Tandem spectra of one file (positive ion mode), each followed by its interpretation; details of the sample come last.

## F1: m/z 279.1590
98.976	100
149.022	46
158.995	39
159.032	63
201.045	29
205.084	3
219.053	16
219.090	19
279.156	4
Probably not a sample metabolite as such: calcium adduct ion, CaC10H27N2O4+. Observed at 453 s.

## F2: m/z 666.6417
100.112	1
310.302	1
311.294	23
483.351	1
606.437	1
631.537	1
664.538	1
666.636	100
Fragments with one fitting formula: 100.112 C6H14N+. Candidate ion formulas, none certain: C42H84NO4+, score 0.20. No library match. Observed at 454 s.

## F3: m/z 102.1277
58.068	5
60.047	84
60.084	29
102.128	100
Tentative composition C6H16N+. Observed at 455 s.

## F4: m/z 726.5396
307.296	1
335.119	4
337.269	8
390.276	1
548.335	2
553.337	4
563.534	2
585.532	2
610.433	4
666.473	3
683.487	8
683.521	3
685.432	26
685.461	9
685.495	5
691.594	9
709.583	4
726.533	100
Ion formula C39H78NNaO7P+; adduct and structure open. This ion alone may not settle the call. Observed at 457 s.

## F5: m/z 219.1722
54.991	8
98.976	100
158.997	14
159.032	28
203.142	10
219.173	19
Tentative composition C15H23O+. This scan alone may not settle the call. Some main peaks are unassigned, so the spectrum may be mixed. Observed at 458 s.

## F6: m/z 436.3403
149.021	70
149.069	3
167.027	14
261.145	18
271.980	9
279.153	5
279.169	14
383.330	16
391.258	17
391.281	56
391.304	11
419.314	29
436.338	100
Tentative composition C26H46NO4+. This scan alone may not settle the call. Observed at 458 s.

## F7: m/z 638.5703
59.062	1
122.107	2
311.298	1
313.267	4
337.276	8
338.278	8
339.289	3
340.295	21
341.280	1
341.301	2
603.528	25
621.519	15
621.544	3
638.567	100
Ion formula C39H76NO5+; adduct and structure open. Observed at 459 s.

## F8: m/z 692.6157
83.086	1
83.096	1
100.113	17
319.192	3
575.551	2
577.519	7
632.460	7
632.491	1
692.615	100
Tentative composition C43H82NO5+. This scan alone may not settle the call. Observed at 459 s.
Peaks:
  692.615 C43H82NO5+ (precursor)
  577.519 C37H69O4+
  575.551 C42H71+
  100.113 C6H14N+
  83.086 C6H11+

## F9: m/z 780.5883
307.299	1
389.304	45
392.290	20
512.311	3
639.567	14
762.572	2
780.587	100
A weak lead: PE O-40:5, C45H82NO7P, [M+H]+. Observed at 459 s.
Peaks:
  780.587 C45H83NO7P+ (precursor)
  762.572 C45H81NO6P+ (loss of H2O)
  639.567 C43H75O3+
  512.311 C27H47NO6P+
  392.290 C20H43NO4P+
  389.304 C25H41O3+

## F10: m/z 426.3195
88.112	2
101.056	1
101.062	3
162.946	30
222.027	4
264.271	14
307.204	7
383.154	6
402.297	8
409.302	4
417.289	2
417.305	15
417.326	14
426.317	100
Tentative composition C24H44NO5+. This scan alone may not settle the call. Observed at 461 s.

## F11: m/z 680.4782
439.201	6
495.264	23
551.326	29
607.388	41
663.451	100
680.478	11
Likely Tris(2,4-di-tert-butylphenyl)phosphate, CC(C)(C)c1ccc(OP(=O)(Oc2ccc(C(C)(C)C)cc2C(C)(C)C)Oc2ccc(C(C)(C)C)cc2C(C)(C)C)c(C(C)(C)C)c1 (C42H63O4P, [M+NH4]+). Observed at 461 s.
Ranked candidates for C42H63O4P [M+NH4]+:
  Tris(2,4-di-tert-butylphenyl)phosphate, CC(C)(C)c1ccc(OP(=O)(Oc2ccc(C(C)(C)C)cc2C(C)(C)C)Oc2ccc(C(C)(C)C)cc2C(C)(C)C)c(C(C)(C)C)c1: 0.73
  tris(3,5-ditert-butylphenyl) phosphate, CC(C)(C)c1cc(OP(=O)(Oc2cc(C(C)(C)C)cc(C(C)(C)C)c2)Oc2cc(C(C)(C)C)cc(C(C)(C)C)c2)cc(C(C)(C)C)c1: 0.04
  something else: 0.23
Peaks:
  680.478 C42H67NO4P+ (precursor)
  663.451 C42H64O4P+ (loss of NH3)
  607.388 C38H56O4P+ (loss of C4H11N)
  551.326 C34H48O4P+
  495.264 C30H40O4P+
  439.201 C26H32O4P+

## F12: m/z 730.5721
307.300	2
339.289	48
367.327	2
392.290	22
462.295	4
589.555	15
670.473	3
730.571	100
A weak lead: PE O-36:2, C41H80NO7P, [M+H]+. Observed at 462 s.
Peaks:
  730.571 C41H81NO7P+ (precursor)
  589.555 C39H73O3+
  462.295 C23H45NO6P+
  392.290 C20H43NO4P+
  339.289 C21H39O3+

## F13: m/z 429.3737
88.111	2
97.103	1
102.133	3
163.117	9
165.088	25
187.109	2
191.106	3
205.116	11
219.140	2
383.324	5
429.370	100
Ion formula C29H49O2+; adduct and structure open. This scan alone may not settle the call. Observed at 463 s.

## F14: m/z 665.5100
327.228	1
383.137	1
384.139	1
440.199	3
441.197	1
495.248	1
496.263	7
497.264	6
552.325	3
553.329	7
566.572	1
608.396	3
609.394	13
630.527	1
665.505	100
Ion formula C41H70NaO5+; adduct and structure open. This ion alone may not settle the call. Observed at 463 s.

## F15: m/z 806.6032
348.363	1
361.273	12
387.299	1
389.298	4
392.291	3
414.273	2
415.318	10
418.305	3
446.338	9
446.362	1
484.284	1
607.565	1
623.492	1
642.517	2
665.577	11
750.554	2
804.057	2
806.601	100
Probably PE O-42:6, C47H84NO7P, as [M+H]+. Observed at 465 s.
Peaks:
  806.601 C47H85NO7P+ (precursor)
  607.565 C39H75O4+
  484.284 C25H43NO6P+
  446.362 C28H48NO3+
  446.338 C24H49NO4P+
  418.305 C22H45NO4P+
  415.318 C27H43O3+
  387.299 C22H44O3P+
  361.273 C23H37O3+
  348.363 C24H46N+

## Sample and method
Sample origin: Homo sapiens
Material: plasma
Dataset: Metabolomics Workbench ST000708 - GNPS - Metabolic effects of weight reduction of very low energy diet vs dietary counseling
